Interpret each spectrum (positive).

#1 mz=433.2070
433.2067 | 0.32 [precursor]
390.1839 | 0.02
389.1802 | 0.08 [C18H29O9+]
261.1329 | 0.02
218.1103 | 0.02
217.1069 | 0.16 [C10H17O5+]
174.0840 | 0.02
173.0808 | 0.21
156.0736 | 0.10
155.0702 | 1.00
133.0860 | 0.04
129.0547 | 0.05 [C6H9O3+]
127.0754 | 0.05 [C7H11O2+]
113.0600 | 0.02
111.0443 | 0.14 [C6H7O2+]
89.0602 | 0.07 [C4H9O2+]
83.0497 | 0.07 [C5H7O+]
Annotation: [M+H]+ of C20H32O10; best candidate, uncertain: 1,4,7,14,17,20-hexaoxacyclohexacosane-8,13,21,26-tetrone, O=C1CCCCC(=O)OCCOCCOC(=O)CCCCC(=O)OCCOCCO1. Likely class: Carboxylic acids and derivatives. RT 131 s.
Ranked candidates for C20H32O10 [M+H]+: 1,4,7,14,17,20-hexaoxacyclohexacosane-8,13,21,26-tetrone, O=C1CCCCC(=O)OCCOCCOC(=O)CCCCC(=O)OCCOCCO1, p=0.67; none of these, p=0.33

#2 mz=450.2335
435.2212 | 0.03
434.2099 | 0.21
433.2065 | 0.81 [C20H33O10+]
433.1495 | 0.04
390.1898 | 0.03
389.1794 | 0.11 [C18H29O9+]
261.1371 | 0.02
217.1103 | 0.18 [C13H15NO2+•]
174.0865 | 0.03
173.0809 | 0.20
156.0757 | 0.08
155.0701 | 1.00
129.0561 | 0.04
111.0443 | 0.12 [C6H7O2+]
83.0505 | 0.04
Annotation: Likely 1,4,7,14,17,20-hexaoxacyclohexacosane-8,13,21,26-tetrone, O=C1CCCCC(=O)OCCOCCOC(=O)CCCCC(=O)OCCOCCO1 (C20H32O10, [M+NH4]+). Likely class: Carboxylic acids and derivatives. RT 133 s.
Ranked candidates for C20H32O10 [M+NH4]+: 1,4,7,14,17,20-hexaoxacyclohexacosane-8,13,21,26-tetrone, O=C1CCCCC(=O)OCCOCCOC(=O)CCCCC(=O)OCCOCCO1, p=0.74; none of these, p=0.26

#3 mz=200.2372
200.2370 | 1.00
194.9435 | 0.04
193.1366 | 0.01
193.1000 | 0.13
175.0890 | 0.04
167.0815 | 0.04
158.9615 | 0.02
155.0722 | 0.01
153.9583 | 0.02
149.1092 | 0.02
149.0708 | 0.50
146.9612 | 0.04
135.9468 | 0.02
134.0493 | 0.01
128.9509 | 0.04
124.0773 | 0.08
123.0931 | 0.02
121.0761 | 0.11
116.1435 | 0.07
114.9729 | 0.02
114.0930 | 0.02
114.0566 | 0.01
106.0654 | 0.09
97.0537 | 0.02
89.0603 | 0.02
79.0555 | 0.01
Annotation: Ion formula probably C13H30N+. This scan alone may not settle the call. RT 134 s.

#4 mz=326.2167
326.2165 | 0.49 [precursor]
309.1960 | 0.06
283.1778 | 0.06
250.1222 | 0.05
221.1407 | 0.02
211.1107 | 0.05
209.1402 | 0.02
207.1159 | 0.08
193.0970 | 0.08
177.1121 | 0.13 [C8H17O4+]
167.0839 | 0.06
163.0877 | 0.04
149.0710 | 0.12
147.1015 | 0.08 [C7H15O3+]
137.1089 | 0.07
135.0934 | 0.05
134.0906 | 0.04
133.0858 | 0.81
131.0719 | 0.09
123.0933 | 0.08
117.0560 | 0.04
107.0714 | 0.02
103.0757 | 0.36 [C5H11O2+]
103.0404 | 0.04
102.0643 | 0.04
101.0805 | 0.07
101.0600 | 0.44 [C5H9O2+]
100.0760 | 0.26
90.0645 | 0.05
89.0602 | 1.00 [C4H9O2+]
87.0446 | 0.27 [C4H7O2+]
Annotation: Ion formula probably C14H32NO7+. This scan alone may not settle the call. RT 134 s.

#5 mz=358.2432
342.2200 | 0.07
341.2166 | 0.33 [C15H33O8+]
297.1905 | 0.02
253.1641 | 0.02
221.1381 | 0.02
177.1120 | 0.15 [C8H17O4+]
167.1175 | 0.02
148.1049 | 0.04
147.1014 | 0.39 [C7H15O3+ (piece *CCOCCOCCOC)]
134.0892 | 0.04
133.0859 | 0.52
104.0790 | 0.06
103.0757 | 1.00 [C5H11O2+ (piece *CCOCCOC)]
90.0634 | 0.04
89.0602 | 0.76 [C4H9O2+]
87.0445 | 0.02
Annotation: Likely COCCOCCOCCOCCOCCOCCOCCO (C15H32O8, [M+NH4]+). Likely class: Organooxygen compounds. RT 135 s.
Ranked candidates for C15H32O8 [M+NH4]+: COCCOCCOCCOCCOCCOCCOCCO, p=0.76; none of these, p=0.24

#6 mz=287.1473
287.1474 | 1.00 [precursor]
215.0620 | 0.06
214.0585 | 0.55 [C9H9N3NaO2+]
140.0703 | 0.02
103.0757 | 0.01
90.9769 | 0.02
Annotation: Ion formula probably C13H20N4NaO2+. Another ion of the same compound would help confirm this. RT 135 s.

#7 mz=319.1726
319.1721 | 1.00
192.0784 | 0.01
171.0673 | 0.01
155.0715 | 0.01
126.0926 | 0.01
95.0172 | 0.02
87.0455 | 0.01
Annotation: Composition C13H28NaO7+; not identified further. Another ion of the same compound would help confirm this. RT 136 s.

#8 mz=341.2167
341.2141 | 0.03 [precursor]
177.1120 | 0.08 [C8H17O4+]
148.1050 | 0.02
147.1014 | 0.24 [C7H15O3+]
134.0892 | 0.03
133.0859 | 0.44
104.0790 | 0.07
103.0757 | 1.00 [C5H11O2+]
90.0634 | 0.04
89.0602 | 0.89 [C4H9O2+]
87.0445 | 0.06 [C4H7O2+]
Annotation: Tentatively COCCOCCOCCOCCOCCOCCOCCO or a related isomer (C15H32O8, [M+H]+). Likely class: Organooxygen compounds. RT 137 s.
Ranked candidates for C15H32O8 [M+H]+: COCCOCCOCCOCCOCCOCCOCCO, p=0.41; none of these, p=0.59

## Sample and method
Source: Homo sapiens
Mass spectrometer: Q Exactive
Preparation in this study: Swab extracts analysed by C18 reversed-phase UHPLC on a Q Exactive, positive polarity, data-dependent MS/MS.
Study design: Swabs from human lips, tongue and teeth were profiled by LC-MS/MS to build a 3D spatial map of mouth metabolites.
Material: mouth swab
Method: C18 RP-UHPLC, Q Exactive, positive mode
Project: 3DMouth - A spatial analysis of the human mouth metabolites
Keywords: Human, Swab, Mouth, Teeth
